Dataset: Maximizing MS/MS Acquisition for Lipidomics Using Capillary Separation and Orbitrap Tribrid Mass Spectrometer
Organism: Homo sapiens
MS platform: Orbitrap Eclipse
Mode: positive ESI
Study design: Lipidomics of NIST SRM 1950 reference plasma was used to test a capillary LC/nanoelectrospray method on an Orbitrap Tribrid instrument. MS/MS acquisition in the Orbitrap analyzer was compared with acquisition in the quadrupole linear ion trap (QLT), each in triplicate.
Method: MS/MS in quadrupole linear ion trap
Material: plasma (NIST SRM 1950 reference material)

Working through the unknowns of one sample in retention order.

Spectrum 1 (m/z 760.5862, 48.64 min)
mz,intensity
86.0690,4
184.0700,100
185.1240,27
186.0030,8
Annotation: The ion is C42H83NO8P+.

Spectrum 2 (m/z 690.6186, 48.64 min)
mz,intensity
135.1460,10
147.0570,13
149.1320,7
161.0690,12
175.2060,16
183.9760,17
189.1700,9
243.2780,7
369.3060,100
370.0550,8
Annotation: Ion formula probably C47H80NO2+. A better scan would help confirm this.

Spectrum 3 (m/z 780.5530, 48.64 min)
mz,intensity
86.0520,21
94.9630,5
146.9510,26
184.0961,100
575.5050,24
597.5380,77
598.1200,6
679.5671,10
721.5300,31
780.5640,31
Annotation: Likely the lipid PC 34:2 (C42H80NO8P, [M+Na]+). Another ion of the same compound would help confirm this.
Fragment ions: 184.0961 C9H14NO3+; 575.5050 C40H65NO+•

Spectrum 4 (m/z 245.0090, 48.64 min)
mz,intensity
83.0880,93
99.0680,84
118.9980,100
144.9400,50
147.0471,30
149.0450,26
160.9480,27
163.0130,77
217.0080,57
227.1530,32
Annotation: No formula scored well. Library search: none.

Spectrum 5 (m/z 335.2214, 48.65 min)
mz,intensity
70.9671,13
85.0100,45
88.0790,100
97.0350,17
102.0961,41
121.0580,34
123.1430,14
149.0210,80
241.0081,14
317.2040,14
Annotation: Ion formula probably C20H31O4+.

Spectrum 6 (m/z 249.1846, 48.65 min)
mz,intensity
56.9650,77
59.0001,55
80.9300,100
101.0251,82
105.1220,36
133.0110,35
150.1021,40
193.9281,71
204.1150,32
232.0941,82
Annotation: No formula scored well. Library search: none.

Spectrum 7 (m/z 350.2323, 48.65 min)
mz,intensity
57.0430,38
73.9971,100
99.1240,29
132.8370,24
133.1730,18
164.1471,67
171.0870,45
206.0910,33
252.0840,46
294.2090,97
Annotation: Ion formula probably C20H32NO4+. Much of the strong signal is not assigned to this ion.

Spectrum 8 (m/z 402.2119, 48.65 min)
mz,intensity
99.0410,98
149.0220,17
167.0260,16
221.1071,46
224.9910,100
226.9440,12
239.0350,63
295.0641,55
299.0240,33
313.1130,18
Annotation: Likely siloxane background ion. A better scan would help confirm this.

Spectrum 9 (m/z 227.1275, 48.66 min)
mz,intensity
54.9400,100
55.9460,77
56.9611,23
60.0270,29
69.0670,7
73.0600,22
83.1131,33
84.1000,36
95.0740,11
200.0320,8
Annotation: The ion is C12H19O4+. A better scan would help confirm this. Much of the strong signal is not assigned to this ion.

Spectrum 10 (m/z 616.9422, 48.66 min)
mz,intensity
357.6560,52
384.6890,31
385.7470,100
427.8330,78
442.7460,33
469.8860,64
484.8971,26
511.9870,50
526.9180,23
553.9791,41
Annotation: Likely inorganic or metal-containing ion.

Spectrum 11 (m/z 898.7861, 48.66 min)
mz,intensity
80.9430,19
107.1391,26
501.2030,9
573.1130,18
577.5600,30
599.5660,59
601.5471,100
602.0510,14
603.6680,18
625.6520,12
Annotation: Ion formula probably C57H104NO6+.

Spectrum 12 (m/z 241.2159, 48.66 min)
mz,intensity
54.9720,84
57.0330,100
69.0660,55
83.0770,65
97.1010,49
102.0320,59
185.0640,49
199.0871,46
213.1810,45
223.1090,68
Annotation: Ion formula probably C15H29O2+. Much of the strong signal is not assigned to this ion.

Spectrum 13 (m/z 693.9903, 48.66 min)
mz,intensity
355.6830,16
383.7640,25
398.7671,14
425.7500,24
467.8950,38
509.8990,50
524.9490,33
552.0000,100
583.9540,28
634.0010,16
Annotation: Likely inorganic or metal-containing ion.

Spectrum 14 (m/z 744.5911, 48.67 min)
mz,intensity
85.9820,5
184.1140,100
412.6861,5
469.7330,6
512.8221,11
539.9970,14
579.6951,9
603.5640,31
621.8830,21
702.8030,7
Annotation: Ion formula probably C42H83NO7P+. Much of the strong signal is not assigned to this ion.

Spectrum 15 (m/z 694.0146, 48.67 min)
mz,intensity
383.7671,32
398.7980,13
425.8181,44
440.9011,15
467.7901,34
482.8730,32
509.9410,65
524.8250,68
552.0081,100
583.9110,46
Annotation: Likely inorganic or metal-containing ion.

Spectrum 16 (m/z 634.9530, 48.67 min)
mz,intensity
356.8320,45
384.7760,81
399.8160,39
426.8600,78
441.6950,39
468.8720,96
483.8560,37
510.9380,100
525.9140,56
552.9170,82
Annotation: Likely inorganic or metal-containing ion.

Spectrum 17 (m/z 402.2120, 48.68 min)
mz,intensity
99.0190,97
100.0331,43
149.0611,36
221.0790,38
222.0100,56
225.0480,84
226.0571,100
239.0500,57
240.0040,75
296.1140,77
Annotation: Ion formula probably C19H32NO8+. Much of the strong signal is not assigned to this ion.

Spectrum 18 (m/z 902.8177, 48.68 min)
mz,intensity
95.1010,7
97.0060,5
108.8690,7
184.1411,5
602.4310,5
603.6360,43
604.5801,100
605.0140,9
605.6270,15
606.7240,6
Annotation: The ion is C57H108NO6+.

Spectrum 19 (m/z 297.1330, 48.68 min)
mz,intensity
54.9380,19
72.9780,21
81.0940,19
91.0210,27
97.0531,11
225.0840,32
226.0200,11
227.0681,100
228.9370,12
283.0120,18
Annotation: Ion formula probably C15H21O6+. Another ion of the same compound would help confirm this. Much of the strong signal is not assigned to this ion.

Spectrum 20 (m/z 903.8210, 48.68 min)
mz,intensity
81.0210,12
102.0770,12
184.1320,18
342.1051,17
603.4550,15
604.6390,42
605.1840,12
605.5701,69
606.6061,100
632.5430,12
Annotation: The ion is C57H108NO6+. The selected precursor is its M+1 isotope peak.

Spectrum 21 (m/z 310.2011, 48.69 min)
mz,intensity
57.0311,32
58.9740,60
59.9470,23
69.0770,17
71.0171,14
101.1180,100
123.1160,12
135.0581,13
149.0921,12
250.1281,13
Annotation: Ion formula probably C17H28NO4+. Much of the strong signal is not assigned to this ion.

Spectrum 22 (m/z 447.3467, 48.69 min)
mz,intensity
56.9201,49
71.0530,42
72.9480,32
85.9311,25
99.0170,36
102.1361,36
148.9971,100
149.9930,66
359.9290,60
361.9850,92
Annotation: Ion formula probably C28H47O4+. Much of the strong signal is not assigned to this ion.

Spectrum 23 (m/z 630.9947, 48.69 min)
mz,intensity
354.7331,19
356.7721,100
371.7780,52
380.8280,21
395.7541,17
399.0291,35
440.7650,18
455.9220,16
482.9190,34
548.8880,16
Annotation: Likely inorganic or metal-containing ion.

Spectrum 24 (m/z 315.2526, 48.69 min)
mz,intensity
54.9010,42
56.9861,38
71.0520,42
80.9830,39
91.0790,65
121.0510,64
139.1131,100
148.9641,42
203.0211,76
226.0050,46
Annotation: Ion formula probably C18H35O4+. A better scan would help confirm this. Much of the strong signal is not assigned to this ion.

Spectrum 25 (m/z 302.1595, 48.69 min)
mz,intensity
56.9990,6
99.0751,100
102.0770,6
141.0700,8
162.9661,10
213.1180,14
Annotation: The ion is C14H24NO6+. A better scan would help confirm this. Much of the strong signal is not assigned to this ion.

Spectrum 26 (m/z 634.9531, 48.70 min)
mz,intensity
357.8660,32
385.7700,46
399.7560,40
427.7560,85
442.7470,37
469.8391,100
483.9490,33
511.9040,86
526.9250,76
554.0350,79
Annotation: Likely inorganic or metal-containing ion.

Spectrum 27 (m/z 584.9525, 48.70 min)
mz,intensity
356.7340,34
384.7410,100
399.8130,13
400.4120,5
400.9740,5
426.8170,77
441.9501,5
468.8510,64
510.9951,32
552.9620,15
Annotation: Likely inorganic or metal-containing ion.

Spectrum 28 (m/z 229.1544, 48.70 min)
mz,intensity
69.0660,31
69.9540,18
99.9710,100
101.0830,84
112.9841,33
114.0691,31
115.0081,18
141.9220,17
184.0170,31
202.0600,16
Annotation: Ion formula probably C11H21N2O3+. A better scan would help confirm this. Much of the strong signal is not assigned to this ion.

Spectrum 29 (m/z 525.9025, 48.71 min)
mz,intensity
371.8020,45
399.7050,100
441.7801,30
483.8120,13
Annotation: Likely inorganic or metal-containing ion.

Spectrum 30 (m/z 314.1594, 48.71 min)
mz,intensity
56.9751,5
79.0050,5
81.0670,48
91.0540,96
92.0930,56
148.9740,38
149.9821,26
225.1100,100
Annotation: Ion formula probably C15H24NO6+.

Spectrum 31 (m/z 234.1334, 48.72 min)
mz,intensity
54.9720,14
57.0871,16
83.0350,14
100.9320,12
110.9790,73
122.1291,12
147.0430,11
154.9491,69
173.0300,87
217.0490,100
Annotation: Ion formula probably C10H20NO5+. Much of the strong signal is not assigned to this ion.

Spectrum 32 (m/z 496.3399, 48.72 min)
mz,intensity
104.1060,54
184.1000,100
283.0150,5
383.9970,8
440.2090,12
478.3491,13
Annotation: The ion is C24H51NO7P+. Class: Glycerophospholipids. A better scan would help confirm this.
Fragment ions: 104.1060 C5H14NO+

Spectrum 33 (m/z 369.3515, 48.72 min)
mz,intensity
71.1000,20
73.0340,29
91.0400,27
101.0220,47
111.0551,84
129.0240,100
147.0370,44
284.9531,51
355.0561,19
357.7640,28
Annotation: Ion formula probably C27H45+. Possibly formed in the source. Much of the strong signal is not assigned to this ion.

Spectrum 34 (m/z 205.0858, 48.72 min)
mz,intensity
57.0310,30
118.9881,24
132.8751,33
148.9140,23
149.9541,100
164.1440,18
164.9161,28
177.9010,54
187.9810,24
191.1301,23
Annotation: Ion formula probably C12H13O3+. Much of the strong signal is not assigned to this ion.
